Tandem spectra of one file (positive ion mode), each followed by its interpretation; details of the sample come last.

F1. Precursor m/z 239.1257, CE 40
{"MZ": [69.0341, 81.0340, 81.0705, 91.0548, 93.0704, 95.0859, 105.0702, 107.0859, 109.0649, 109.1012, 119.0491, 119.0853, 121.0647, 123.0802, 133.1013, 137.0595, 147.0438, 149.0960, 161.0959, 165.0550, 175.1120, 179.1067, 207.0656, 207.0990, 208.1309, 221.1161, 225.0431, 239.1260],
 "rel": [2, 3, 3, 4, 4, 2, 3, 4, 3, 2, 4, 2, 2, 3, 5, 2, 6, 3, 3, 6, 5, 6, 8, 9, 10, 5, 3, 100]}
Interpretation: Likely formula C11H20O4 ([M+Na]+, ion C11H20NaO4+). Another ion of the same compound would help confirm this. Retention 344 s.
Annotated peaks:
m/z 239.1260 precursor
m/z 221.1161 C11H18NaO3+ (H2O lost)
m/z 207.0990 C10H16NaO3+ (CH4O lost)
m/z 179.1067 C11H15O2+ (H5NaO2 lost)
m/z 161.0959 C11H13O+ (H7NaO3 lost)
m/z 149.0960 C10H13O+ (CH7NaO3 lost)
m/z 137.0595 C8H9O2+
m/z 133.1013 C10H13+
m/z 123.0802 C8H11O+
m/z 121.0647 C8H9O+
m/z 119.0853 C9H11+
m/z 119.0491 C8H7O+
m/z 109.1012 C8H13+
m/z 109.0649 C7H9O+
m/z 107.0859 C8H11+
m/z 105.0702 C8H9+
m/z 95.0859 C7H11+
m/z 93.0704 C7H9+
m/z 91.0548 C7H7+
m/z 81.0705 C6H9+
m/z 81.0340 C5H5O+
m/z 69.0341 C4H5O+

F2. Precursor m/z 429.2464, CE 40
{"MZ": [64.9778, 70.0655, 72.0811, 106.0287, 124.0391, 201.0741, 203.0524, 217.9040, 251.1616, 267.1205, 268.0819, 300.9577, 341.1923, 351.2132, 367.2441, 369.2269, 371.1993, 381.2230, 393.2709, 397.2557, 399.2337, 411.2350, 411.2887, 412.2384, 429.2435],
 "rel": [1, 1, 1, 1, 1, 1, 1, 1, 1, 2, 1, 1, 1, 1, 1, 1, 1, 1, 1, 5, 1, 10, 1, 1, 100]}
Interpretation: Neutral losses: C2H4O2 to 369.2269. Small ions: 72.0811 C4H10N+, 70.0655 C4H8N+. No formula scored well. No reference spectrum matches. Retention 344 s.

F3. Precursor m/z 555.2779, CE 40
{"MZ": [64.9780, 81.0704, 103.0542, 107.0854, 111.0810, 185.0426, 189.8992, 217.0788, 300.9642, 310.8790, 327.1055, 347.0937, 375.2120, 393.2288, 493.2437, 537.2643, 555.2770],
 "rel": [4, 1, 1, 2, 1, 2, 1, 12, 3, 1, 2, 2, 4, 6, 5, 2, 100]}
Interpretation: Ion formula probably C26H44NaO11+. This scan alone may not settle the call. Retention 345 s.

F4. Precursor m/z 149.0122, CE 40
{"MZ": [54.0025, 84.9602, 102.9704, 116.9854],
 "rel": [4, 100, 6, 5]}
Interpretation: Likely inorganic or metal-containing ion. Retention 343 s.

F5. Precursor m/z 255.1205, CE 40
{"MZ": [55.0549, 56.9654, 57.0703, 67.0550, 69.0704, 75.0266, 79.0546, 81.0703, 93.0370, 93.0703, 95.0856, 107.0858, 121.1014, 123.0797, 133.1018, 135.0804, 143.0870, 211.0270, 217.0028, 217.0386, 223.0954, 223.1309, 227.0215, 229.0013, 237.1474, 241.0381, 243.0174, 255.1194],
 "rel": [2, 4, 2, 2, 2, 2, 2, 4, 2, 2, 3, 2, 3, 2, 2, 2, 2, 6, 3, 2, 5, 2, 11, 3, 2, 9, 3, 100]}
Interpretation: Ion formula C11H20NaO5+; adduct and structure open. Another ion of the same compound would help confirm this. The spectrum may be mixed. Retention 345 s.

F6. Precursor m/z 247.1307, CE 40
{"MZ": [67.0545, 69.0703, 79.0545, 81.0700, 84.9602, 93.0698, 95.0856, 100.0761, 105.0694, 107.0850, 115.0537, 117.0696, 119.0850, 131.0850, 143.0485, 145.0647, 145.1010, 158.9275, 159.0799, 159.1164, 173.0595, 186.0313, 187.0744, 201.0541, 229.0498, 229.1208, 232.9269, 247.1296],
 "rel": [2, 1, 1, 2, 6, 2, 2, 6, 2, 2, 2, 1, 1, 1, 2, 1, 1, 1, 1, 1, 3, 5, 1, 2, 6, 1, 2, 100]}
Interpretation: Ion formula probably C13H20NaO3+. Retention 346 s.

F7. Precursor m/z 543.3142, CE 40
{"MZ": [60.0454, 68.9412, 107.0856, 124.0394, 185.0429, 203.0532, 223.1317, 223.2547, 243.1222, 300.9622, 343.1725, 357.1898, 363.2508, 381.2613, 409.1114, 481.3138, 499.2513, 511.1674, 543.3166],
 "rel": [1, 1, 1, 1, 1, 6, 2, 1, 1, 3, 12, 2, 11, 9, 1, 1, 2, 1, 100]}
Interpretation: Likely formula C26H48O10 ([M+Na]+, ion C26H48NaO10+). Retention 343 s.
Annotated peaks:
m/z 543.3166 precursor
m/z 499.2513 C23H40NaO10+ (C3H8 lost)
m/z 481.3138 C25H46NaO7+ (CH2O3 lost)
m/z 381.2613 C20H38NaO5+
m/z 363.2508 C20H36NaO4+
m/z 343.1725 C15H28NaO7+
m/z 223.1317 C11H20NaO3+
m/z 203.0532 C6H12NaO6+
m/z 185.0429 C6H10NaO5+
m/z 107.0856 C8H11+

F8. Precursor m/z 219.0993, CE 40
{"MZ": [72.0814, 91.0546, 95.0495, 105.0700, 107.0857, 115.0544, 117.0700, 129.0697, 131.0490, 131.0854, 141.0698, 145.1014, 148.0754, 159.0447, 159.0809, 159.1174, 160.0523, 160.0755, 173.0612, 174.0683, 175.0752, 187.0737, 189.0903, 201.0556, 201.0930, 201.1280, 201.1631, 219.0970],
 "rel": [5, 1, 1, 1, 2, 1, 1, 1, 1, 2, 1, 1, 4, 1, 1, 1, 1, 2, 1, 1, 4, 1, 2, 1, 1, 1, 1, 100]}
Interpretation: Neutral losses: CH2O to 189.0903, CH4O to 187.0737. Small ions: 107.0857 C8H11+, 105.0700 C8H9+, 95.0495 C6H7O+, 91.0546 C7H7+, 72.0814 C4H10N+. Often a marker: 91.0546 (benzyl or tropylium); isomers are possible. No formula scored well. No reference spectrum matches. Retention 344 s.

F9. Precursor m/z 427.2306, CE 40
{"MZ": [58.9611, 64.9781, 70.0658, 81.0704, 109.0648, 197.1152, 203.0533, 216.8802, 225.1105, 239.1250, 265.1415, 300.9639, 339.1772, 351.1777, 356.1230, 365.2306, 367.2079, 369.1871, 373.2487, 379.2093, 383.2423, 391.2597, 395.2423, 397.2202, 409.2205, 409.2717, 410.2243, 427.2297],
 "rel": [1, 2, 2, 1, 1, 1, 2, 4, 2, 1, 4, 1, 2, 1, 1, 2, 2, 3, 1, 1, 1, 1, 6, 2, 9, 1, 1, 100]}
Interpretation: Neutral losses: H2O to 409.2205, CH2O to 397.2202. Small ions: 81.0704 C6H9+, 70.0658 C4H8N+. Often a marker: 70.0658 (proline immonium); isomers are possible. No formula scored well. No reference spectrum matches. Retention 345 s.

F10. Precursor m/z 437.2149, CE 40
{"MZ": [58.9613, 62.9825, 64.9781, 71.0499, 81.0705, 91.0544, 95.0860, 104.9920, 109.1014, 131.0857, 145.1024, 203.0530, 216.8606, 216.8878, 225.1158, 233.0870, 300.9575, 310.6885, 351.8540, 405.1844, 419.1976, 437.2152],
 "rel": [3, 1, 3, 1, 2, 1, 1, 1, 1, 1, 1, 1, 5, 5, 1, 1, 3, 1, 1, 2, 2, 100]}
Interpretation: Ion formula C21H34NaO8+; adduct and structure open. This scan alone may not settle the call. The spectrum may be mixed. Retention 345 s.

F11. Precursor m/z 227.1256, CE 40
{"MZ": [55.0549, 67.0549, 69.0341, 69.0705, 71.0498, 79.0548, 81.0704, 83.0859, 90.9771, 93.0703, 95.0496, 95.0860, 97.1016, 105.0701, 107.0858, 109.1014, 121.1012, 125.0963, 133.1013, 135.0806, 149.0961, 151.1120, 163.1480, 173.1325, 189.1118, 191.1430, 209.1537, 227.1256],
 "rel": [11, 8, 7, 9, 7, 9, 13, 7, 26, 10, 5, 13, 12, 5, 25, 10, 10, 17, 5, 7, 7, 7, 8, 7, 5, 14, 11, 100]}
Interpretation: Likely formula C10H20O4 ([M+Na]+, ion C10H20NaO4+). This scan alone may not settle the call. The spectrum may be mixed. Retention 343 s.
Annotated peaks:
m/z 227.1256 precursor
m/z 189.1118 C9H17O4+ (CH3Na lost)
m/z 151.1120 C10H15O+ (H5NaO3 lost)
m/z 149.0961 C10H13O+ (H7NaO3 lost)
m/z 135.0806 C9H11O+ (CH9NaO3 lost)
m/z 133.1013 C10H13+ (H7NaO4 lost)
m/z 125.0963 C8H13O+
m/z 121.1012 C9H13+
m/z 109.1014 C8H13+
m/z 107.0858 C8H11+
m/z 105.0701 C8H9+
m/z 97.1016 C7H13+
m/z 95.0860 C7H11+
m/z 95.0496 C6H7O+
m/z 93.0703 C7H9+
m/z 83.0859 C6H11+
m/z 81.0704 C6H9+
m/z 79.0548 C6H7+
m/z 71.0498 C4H7O+
m/z 69.0705 C5H9+
m/z 69.0341 C4H5O+
m/z 67.0549 C5H7+
m/z 55.0549 C4H7+

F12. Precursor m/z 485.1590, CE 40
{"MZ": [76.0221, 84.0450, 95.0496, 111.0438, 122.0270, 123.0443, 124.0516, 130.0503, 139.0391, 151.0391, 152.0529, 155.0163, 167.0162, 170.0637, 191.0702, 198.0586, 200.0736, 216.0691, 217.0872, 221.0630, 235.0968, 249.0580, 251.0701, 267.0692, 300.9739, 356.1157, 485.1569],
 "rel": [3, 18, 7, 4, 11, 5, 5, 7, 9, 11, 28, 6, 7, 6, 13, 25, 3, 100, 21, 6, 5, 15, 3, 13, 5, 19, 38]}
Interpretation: Neutral losses: C5H7NO3 to 356.1157. Candidate ion formulas, none certain: C21H29N2O9S+, score 0.52. Under C21H29N2O9S+: assigned ions: 267.0692 C13H15O4S+, 249.0580 C13H13O3S+, 235.0968 C13H15O4+, 221.0630 C12H13O2S+, 217.0872 C13H13O3+, 216.0691 C9H14NO3S+, 198.0586 C9H12NO2S+, 191.0702 C11H11O3+, 170.0637 C8H12NOS+, 167.0162 C8H7O2S+, 155.0163 C7H7O2S+, 152.0529 C8H10NS+, 151.0391 C8H7O3+, 139.0391 C7H7O3+, 130.0503 C5H8NO3+, 123.0443 C7H7O2+, 122.0270 C3H8NO2S+, 95.0496 C6H7O+, 84.0450 C4H6NO+. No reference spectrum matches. Retention 343 s.

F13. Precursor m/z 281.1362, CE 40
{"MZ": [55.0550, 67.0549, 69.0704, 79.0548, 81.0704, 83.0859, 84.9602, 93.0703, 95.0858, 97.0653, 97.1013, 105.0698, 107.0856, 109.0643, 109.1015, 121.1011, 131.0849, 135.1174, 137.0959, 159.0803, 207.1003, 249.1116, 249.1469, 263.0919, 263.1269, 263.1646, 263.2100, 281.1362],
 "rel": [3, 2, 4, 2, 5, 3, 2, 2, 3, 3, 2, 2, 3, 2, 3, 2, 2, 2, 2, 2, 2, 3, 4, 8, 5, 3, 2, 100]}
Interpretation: Neutral losses: H2O to 263.1269, CH4O to 249.1116. Small ions: 135.1174 C10H15+, 121.1011 C9H13+, 109.1015 C8H13+, 107.0856 C8H11+, 105.0698 C8H9+, 97.1013 C7H13+, 97.0653 C6H9O+, 95.0858 C7H11+, 93.0703 C7H9+, 83.0859 C6H11+, 81.0704 C6H9+, 79.0548 C6H7+, 69.0704 C5H9+, 67.0549 C5H7+, 55.0550 C4H7+. No formula scored well. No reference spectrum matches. The spectrum may be mixed. Retention 345 s.

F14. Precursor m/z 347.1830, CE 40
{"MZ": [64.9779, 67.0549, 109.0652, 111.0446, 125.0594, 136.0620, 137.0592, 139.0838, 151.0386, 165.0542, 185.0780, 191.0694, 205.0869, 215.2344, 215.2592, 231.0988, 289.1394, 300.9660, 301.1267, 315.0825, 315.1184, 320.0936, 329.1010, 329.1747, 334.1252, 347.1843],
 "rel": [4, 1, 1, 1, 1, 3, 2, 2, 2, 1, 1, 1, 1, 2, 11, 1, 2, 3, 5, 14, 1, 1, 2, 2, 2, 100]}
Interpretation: Ion formula probably C18H28NaO5+. Another ion of the same compound would help confirm this. The spectrum may be mixed. Retention 343 s.

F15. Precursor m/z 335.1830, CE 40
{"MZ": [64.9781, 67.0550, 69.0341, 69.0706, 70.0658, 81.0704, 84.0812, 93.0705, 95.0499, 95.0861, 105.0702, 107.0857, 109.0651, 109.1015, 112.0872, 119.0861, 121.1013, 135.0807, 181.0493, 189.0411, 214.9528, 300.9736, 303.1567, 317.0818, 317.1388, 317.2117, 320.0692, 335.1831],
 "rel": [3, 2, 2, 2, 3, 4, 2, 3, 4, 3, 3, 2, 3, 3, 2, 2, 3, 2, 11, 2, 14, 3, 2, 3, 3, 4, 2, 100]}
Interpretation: Small ions: 135.0807 C9H11O+, 121.1013 C9H13+, 119.0861 C9H11+, 112.0872 C5H10N3+, 109.1015 C8H13+, 109.0651 C7H9O+, 107.0857 C8H11+, 105.0702 C8H9+, 95.0861 C7H11+, 95.0499 C6H7O+, 93.0705 C7H9+, 84.0812 C5H10N+, 81.0704 C6H9+, 70.0658 C4H8N+, 69.0706 C5H9+, 69.0341 C4H5O+, 67.0550 C5H7+. Often a marker: 84.0812 (lysine or pipecolate immonium), 70.0658 (proline immonium); isomers are possible. No formula scored well. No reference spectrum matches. The spectrum may be mixed. Retention 344 s.

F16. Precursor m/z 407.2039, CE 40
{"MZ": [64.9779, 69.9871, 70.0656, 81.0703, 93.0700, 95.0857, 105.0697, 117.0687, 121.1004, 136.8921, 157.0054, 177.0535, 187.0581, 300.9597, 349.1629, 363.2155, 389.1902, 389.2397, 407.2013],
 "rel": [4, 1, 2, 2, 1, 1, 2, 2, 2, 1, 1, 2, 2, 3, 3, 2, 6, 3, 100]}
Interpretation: Small ions: 105.0697 C8H9+, 95.0857 C7H11+, 93.0700 C7H9+, 81.0703 C6H9+, 70.0656 C4H8N+. Often a marker: 70.0656 (proline immonium); isomers are possible. No formula scored well. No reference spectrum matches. The spectrum may be mixed. Retention 344 s.

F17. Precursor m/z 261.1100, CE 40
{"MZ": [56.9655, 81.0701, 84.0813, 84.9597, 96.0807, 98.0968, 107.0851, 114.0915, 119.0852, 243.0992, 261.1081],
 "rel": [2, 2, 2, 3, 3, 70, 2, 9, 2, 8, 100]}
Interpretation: Neutral losses: H2O to 243.0992. Small ions: 98.0968 C6H12N+. No formula scored well. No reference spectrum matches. Retention 345 s.

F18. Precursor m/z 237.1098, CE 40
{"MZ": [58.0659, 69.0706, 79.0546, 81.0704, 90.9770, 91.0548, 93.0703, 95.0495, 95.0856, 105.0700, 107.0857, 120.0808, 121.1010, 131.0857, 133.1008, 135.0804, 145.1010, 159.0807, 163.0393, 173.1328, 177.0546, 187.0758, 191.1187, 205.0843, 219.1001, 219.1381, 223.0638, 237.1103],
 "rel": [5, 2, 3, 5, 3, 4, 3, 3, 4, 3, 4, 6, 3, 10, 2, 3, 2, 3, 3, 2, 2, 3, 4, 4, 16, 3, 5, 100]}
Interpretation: Neutral losses: H2O to 219.1001, CH4O to 205.0843. Small ions: 133.1008 C10H13+, 121.1010 C9H13+, 120.0808 C8H10N+, 107.0857 C8H11+, 95.0856 C7H11+, 95.0495 C6H7O+, 93.0703 C7H9+, 81.0704 C6H9+, 79.0546 C6H7+, 69.0706 C5H9+, 58.0659 C3H8N+. Often a marker: 120.0808 (phenylalanine immonium); isomers are possible. No formula scored well. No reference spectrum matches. Retention 344 s.

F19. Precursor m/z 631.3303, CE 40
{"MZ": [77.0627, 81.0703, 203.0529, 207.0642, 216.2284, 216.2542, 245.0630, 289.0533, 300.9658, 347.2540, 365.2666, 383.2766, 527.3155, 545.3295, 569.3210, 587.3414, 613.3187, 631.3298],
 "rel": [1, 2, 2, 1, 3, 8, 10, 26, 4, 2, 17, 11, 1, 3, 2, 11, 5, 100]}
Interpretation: Likely formula C29H52O13 ([M+Na]+, ion C29H52NaO13+). Retention 346 s.
Annotated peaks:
m/z 631.3298 precursor
m/z 613.3187 C29H50NaO12+ (H2O lost)
m/z 587.3414 C28H52NaO11+ (CO2 lost)
m/z 569.3210 C26H49O13+ (C3H3Na lost)
m/z 545.3295 C26H50NaO10+ (C3H2O3 lost)
m/z 383.2766 C20H40NaO5+
m/z 365.2666 C20H38NaO4+
m/z 289.0533 C9H14NaO9+
m/z 245.0630 C8H14NaO7+
m/z 207.0642 C9H12NaO4+
m/z 203.0529 C6H12NaO6+
m/z 81.0703 C6H9+

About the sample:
Source: Triticum aestivum
Mass spectrometer: Thermo Q Exactive HF-X Orbitrap
Run details: extract: 80% methanol; method: positive polarity, C18; material: grain; strain: Zhengmai 7698; cultivar: ZM7698; sample source: wheat grains
Project: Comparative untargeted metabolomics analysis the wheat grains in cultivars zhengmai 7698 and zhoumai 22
